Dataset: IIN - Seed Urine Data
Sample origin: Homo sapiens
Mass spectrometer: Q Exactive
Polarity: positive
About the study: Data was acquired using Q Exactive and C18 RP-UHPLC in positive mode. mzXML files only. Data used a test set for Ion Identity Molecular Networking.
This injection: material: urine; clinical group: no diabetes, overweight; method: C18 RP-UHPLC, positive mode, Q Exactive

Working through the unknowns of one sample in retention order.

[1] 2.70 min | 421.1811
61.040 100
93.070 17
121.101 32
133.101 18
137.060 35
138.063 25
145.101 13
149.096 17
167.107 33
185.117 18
Ranked ion formulas (unconfirmed): C17H29N2O10+ (100% of fragment height). If right, neutral C17H28N2O10, [M+H]+. Under C17H29N2O10+: peaks explained: 185.117 C10H17O3+, 167.107 C10H15O2+, 149.096 C10H13O+, 145.101 C11H13+, 137.060 C8H9O2+, 133.101 C10H13+, 121.101 C9H13+, 93.070 C7H9+. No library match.

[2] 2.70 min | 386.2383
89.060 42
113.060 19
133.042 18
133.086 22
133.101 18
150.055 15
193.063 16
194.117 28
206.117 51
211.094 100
The ion is C16H36NO9+. This scan alone may not settle the call. (p = 0.95).
Annotated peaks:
- 206.117: C12H16NO2+
- 194.117: C11H16NO2+
- 150.055: C8H8NO2+
- 133.101: C10H13+
- 133.086: C6H13O3+
- 113.060: C6H9O2+
- 89.060: C4H9O2+

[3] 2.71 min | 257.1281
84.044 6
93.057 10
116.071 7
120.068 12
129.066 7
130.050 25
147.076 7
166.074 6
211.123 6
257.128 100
Tentative composition C15H17N2O2+. (p = 0.81).
Annotated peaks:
- 257.128: C15H17N2O2+ (precursor)
- 211.123: C14H15N2+ (loss of CH2O2)
- 166.074: C8H10N2O2+•
- 129.066: C5H9N2O2+
- 120.068: C7H8N2+•
- 116.071: C5H10NO2+
- 93.057: C6H7N+•
- 84.044: C4H6NO+
